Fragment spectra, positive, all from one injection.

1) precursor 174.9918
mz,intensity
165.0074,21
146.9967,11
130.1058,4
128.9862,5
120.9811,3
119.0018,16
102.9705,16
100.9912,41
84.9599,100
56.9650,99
Reads as calcium adduct ion (CaC4H7O5+). Retention 2.4 min.

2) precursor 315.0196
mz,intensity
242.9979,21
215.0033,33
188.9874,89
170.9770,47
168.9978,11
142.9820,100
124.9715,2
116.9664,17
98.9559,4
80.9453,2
Reads as inorganic or metal-containing ion. Retention 2.4 min.

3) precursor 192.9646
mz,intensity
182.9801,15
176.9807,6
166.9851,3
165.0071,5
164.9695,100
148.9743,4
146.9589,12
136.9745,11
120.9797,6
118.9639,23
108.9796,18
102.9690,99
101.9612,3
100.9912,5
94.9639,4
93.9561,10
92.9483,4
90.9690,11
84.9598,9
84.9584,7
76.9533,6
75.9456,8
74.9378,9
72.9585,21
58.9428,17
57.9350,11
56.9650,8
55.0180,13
Reads as inorganic or metal-containing ion. Retention 2.4 min.

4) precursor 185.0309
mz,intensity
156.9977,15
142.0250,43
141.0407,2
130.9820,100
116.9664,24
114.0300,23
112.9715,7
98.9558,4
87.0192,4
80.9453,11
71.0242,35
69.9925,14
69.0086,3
C5H5N4O4+; most likely C5H4N4O4 as [M+H]+. No structure assigned. Much of the strong signal is not assigned to this ion. Retention 2.4 min.

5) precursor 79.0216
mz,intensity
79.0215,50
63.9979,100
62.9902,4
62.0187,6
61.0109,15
Best structure, with high confidence: Dimethyl sulfoxide, C[S+](C)[O-] (C2H6OS, [M+H]+). Retention 2.4 min.
Peak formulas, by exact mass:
  61.0109 = C2H5S+ (H2O lost)
  62.9902 = CH3OS+ (CH4 lost)
  79.0215 = C2H7OS+ (precursor)
Possible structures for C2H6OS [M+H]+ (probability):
  90% Dimethyl sulfoxide, C[S+](C)[O-]
  10% something else

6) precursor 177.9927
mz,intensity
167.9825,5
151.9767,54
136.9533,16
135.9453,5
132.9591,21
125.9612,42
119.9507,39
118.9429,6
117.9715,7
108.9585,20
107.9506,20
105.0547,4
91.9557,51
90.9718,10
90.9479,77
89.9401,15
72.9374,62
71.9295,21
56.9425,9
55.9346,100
Reads as inorganic or metal-containing ion. Retention 2.5 min.

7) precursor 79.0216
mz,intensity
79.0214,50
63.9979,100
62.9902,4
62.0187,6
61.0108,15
Best structure, with high confidence: Dimethyl sulfoxide, C[S+](C)[O-] (C2H6OS, [M+H]+). Retention 2.5 min.
Peak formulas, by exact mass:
  61.0108 = C2H5S+ (H2O lost)
  62.9902 = CH3OS+ (CH4 lost)
  79.0214 = C2H7OS+ (precursor)
Possible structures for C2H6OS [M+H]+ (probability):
  90% Dimethyl sulfoxide, C[S+](C)[O-]
  10% something else

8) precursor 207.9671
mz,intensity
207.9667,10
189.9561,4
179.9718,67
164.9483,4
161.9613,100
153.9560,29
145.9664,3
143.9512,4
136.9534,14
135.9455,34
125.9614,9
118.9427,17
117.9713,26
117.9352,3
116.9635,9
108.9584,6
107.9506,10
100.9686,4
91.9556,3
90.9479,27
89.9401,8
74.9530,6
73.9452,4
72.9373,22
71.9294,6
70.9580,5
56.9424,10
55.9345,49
Reads as inorganic or metal-containing ion. Retention 2.5 min.

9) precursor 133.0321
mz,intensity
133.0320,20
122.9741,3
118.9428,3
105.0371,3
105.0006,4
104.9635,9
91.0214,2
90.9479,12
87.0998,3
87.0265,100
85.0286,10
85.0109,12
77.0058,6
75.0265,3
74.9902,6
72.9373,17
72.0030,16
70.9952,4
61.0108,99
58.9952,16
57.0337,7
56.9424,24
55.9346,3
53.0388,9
The ion is C5H9O2S+. This scan alone may not settle the call. Retention 2.5 min.
Peak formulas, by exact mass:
  53.0388 = C4H5+ (CH4O2S lost)
  57.0337 = C3H5O+ (C2H4OS lost)
  58.9952 = C2H3S+ (C3H6O2 lost)
  61.0108 = C2H5S+ (C3H4O2 lost)
  70.9952 = C3H3S+ (C2H6O2 lost)
  74.9902 = C2H3OS+ (C3H6O lost)
  77.0058 = C2H5OS+ (C3H4O lost)
  85.0109 = C4H5S+ (CH4O2 lost)
  85.0286 = C4H5O2+ (CH4S lost)
  87.0265 = C4H7S+ (CH2O2 lost)
  105.0006 = C3H5O2S+ (C2H4 lost)
  133.0320 = C5H9O2S+ (precursor)

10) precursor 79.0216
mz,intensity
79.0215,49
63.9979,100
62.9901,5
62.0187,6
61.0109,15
Best structure, with high confidence: Dimethyl sulfoxide, C[S+](C)[O-] (C2H6OS, [M+H]+). Retention 2.5 min.
Peak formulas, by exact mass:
  61.0109 = C2H5S+ (H2O lost)
  62.9901 = CH3OS+ (CH4 lost)
  79.0215 = C2H7OS+ (precursor)
Possible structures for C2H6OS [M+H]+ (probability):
  90% Dimethyl sulfoxide, C[S+](C)[O-]
  10% something else

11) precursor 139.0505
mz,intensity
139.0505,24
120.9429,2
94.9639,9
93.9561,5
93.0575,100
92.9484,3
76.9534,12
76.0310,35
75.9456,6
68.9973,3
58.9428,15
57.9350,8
C6H7N2O2+; most likely C6H6N2O2 as [M+H]+. No structure assigned. Retention 2.6 min.

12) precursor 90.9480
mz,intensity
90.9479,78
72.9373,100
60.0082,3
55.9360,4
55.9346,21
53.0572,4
Reads as inorganic or metal-containing ion. This scan alone may not settle the call. Retention 2.6 min.

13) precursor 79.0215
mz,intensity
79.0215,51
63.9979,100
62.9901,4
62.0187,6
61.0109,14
Best structure, with high confidence: Dimethyl sulfoxide, C[S+](C)[O-] (C2H6OS, [M+H]+). Retention 2.6 min.
Peak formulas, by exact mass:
  61.0109 = C2H5S+ (H2O lost)
  62.9901 = CH3OS+ (CH4 lost)
  79.0215 = C2H7OS+ (precursor)
Possible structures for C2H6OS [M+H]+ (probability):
  90% Dimethyl sulfoxide, C[S+](C)[O-]
  10% something else

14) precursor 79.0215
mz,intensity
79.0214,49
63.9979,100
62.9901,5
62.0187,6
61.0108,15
Best structure, with high confidence: Dimethyl sulfoxide, C[S+](C)[O-] (C2H6OS, [M+H]+). Retention 2.6 min.
Peak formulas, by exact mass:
  61.0108 = C2H5S+ (H2O lost)
  62.9901 = CH3OS+ (CH4 lost)
  79.0214 = C2H7OS+ (precursor)
Possible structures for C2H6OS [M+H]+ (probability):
  90% Dimethyl sulfoxide, C[S+](C)[O-]
  10% something else

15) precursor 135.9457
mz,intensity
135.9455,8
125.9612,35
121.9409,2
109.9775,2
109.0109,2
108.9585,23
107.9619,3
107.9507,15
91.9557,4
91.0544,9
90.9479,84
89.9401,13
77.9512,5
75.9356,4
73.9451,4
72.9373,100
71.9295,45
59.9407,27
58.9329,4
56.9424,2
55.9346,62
Reads as inorganic or metal-containing ion. Retention 2.6 min.

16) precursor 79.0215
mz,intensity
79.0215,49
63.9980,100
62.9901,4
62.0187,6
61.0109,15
Best structure, with high confidence: Dimethyl sulfoxide, C[S+](C)[O-] (C2H6OS, [M+H]+). Retention 2.7 min.
Peak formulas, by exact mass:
  61.0109 = C2H5S+ (H2O lost)
  62.9901 = CH3OS+ (CH4 lost)
  79.0215 = C2H7OS+ (precursor)
Possible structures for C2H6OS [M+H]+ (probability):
  90% Dimethyl sulfoxide, C[S+](C)[O-]
  10% something else

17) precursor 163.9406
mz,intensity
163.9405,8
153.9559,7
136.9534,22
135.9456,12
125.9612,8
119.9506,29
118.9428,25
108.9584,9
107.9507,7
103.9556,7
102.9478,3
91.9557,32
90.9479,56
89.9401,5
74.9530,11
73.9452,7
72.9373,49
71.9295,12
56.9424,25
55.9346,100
Reads as inorganic or metal-containing ion. Retention 2.7 min.

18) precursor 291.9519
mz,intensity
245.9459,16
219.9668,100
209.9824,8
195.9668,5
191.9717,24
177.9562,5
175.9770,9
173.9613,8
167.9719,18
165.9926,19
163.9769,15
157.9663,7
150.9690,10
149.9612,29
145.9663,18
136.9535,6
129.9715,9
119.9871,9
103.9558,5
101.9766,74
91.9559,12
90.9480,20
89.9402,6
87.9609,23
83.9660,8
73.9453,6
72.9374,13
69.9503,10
Reads as inorganic or metal-containing ion. Retention 2.7 min.

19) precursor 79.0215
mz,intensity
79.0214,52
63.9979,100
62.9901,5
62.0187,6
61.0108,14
Best structure, with high confidence: Dimethyl sulfoxide, C[S+](C)[O-] (C2H6OS, [M+H]+). Retention 2.7 min.
Peak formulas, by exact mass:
  61.0108 = C2H5S+ (H2O lost)
  62.9901 = CH3OS+ (CH4 lost)
  79.0214 = C2H7OS+ (precursor)
Possible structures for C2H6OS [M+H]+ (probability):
  90% Dimethyl sulfoxide, C[S+](C)[O-]
  10% something else

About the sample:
Organism: Mus musculus
MS platform: Orbitrap ID-X
Preparation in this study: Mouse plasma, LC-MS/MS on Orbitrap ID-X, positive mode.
Treatment: Daboia russelii venom
Material: plasma
Method: positive mode, Orbitrap ID-X
Time: 24 h
Data set: Snake Metabolomics bothrops Daboia
Tags: Snake Metabolomics
